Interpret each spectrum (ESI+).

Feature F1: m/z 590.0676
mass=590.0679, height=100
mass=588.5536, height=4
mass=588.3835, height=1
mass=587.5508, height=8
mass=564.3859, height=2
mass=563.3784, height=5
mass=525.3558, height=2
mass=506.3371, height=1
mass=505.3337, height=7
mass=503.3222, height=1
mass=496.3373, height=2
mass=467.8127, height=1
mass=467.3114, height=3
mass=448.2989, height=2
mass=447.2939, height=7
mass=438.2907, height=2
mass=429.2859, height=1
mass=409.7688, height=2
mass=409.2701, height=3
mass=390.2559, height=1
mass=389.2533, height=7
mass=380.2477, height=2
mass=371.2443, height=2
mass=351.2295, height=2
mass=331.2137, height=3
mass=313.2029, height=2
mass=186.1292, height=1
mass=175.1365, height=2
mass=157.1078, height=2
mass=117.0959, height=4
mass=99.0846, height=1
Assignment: Likely inorganic or metal-containing ion. This scan alone may not settle the call. Observed at 10.1 min.

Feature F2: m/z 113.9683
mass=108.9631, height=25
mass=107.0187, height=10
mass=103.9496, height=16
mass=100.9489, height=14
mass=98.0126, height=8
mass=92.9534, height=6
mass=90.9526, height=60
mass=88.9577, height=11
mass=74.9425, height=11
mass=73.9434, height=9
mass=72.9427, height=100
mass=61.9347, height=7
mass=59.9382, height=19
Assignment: Likely inorganic or metal-containing ion. Observed at 12.4 min.

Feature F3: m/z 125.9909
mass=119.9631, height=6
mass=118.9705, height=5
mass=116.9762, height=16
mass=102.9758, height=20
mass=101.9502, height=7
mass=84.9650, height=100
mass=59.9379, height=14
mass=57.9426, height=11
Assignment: Likely inorganic or metal-containing ion. Observed at 12.4 min.

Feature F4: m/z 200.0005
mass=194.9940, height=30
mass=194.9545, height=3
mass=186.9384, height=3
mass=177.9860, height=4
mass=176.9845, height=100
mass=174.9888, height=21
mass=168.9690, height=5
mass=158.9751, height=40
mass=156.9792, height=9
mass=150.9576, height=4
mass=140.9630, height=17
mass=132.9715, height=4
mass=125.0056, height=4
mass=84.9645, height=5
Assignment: Likely inorganic or metal-containing ion. Observed at 12.5 min.

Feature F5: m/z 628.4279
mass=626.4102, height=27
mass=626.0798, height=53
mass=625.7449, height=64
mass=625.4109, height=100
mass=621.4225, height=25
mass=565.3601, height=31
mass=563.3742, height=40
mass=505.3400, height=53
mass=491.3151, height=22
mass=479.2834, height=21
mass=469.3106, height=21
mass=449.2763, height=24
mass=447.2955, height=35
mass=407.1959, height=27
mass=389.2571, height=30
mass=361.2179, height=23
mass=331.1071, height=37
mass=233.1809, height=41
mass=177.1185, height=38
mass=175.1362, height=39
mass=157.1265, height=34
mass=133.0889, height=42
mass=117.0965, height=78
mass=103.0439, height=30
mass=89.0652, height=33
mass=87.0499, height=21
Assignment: Likely siloxane background ion. This scan alone may not settle the call. Observed at 9.0 min.

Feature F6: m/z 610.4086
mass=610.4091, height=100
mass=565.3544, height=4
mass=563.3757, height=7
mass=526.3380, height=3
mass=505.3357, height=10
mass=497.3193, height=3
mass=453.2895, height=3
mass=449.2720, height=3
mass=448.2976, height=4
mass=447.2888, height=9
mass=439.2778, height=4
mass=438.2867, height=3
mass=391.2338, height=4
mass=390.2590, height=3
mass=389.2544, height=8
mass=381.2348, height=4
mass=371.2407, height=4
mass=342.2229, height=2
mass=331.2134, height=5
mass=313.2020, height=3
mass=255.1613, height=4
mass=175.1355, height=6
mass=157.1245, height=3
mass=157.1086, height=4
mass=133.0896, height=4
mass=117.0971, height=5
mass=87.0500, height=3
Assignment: Precursor loses C2H7N to 565.3544. Low-mass fragments fit 157.1245 C9H17O2+. Observed at 9.5 min.

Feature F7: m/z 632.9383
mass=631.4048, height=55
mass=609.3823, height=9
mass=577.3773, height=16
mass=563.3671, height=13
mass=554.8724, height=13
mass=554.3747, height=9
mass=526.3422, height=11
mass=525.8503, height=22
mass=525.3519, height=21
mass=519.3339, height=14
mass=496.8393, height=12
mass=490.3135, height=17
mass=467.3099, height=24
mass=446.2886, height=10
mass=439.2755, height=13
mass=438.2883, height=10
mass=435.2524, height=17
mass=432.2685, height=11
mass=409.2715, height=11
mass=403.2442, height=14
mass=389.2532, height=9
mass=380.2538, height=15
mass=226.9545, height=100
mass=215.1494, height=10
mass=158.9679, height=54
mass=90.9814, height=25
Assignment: Likely inorganic or metal-containing ion. This scan alone may not settle the call. Observed at 11.9 min.

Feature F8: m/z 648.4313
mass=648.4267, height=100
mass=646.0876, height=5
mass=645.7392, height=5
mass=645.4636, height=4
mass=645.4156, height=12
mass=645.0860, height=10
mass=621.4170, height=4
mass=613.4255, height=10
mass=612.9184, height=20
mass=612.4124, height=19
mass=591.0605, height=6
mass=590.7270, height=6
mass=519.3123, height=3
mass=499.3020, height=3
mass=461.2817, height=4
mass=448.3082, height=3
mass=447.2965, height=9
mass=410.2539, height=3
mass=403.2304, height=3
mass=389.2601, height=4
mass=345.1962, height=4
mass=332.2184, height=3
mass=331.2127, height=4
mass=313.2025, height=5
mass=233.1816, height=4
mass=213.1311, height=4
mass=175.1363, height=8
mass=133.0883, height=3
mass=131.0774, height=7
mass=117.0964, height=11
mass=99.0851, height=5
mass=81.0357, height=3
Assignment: Precursor loses HCN to 621.4170, 2 H2O to 612.4124. Observed at 8.6 min.

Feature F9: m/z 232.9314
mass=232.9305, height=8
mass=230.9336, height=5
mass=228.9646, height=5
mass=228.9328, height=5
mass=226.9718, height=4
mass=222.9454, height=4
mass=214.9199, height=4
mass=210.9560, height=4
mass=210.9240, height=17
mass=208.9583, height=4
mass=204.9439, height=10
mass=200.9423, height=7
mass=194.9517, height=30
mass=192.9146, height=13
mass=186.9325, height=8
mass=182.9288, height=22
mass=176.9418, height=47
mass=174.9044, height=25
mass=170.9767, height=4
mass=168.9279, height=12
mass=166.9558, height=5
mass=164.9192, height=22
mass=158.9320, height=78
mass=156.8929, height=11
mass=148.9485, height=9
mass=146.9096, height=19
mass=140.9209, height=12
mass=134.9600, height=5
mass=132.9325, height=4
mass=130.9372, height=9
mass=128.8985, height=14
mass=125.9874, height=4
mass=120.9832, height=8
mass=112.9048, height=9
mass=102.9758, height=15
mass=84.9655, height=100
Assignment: Likely inorganic or metal-containing ion. Observed at 12.5 min.

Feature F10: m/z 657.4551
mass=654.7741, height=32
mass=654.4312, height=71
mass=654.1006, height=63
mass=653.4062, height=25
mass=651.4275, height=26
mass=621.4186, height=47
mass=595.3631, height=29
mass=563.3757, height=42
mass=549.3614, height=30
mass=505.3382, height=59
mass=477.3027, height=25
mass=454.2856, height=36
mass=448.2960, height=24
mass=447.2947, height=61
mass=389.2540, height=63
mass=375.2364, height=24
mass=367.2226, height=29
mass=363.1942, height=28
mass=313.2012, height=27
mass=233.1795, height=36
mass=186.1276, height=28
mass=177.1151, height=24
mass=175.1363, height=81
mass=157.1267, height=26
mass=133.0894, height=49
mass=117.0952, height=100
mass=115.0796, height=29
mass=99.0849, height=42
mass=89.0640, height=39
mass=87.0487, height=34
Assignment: Ion formula probably C34H66NaO10+. This spectrum alone may not be enough to confirm it. Much of the strong signal is not assigned to this ion. Observed at 9.6 min.

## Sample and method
Sample origin: Mus musculus
Mass spectrometer: impact
Material: feces
Treatment: Trypanosoma cruzi infection (CL+Luc)
Time: day 7 post-infection
Latitude and longitude as deposited: 32.84 N, 117.26 W
Method: LC-MS C18 positive ESI, maXis Impact
Health: Chagas disease (infected)
Infection phase: post
Extract: 50% methanol
Accession: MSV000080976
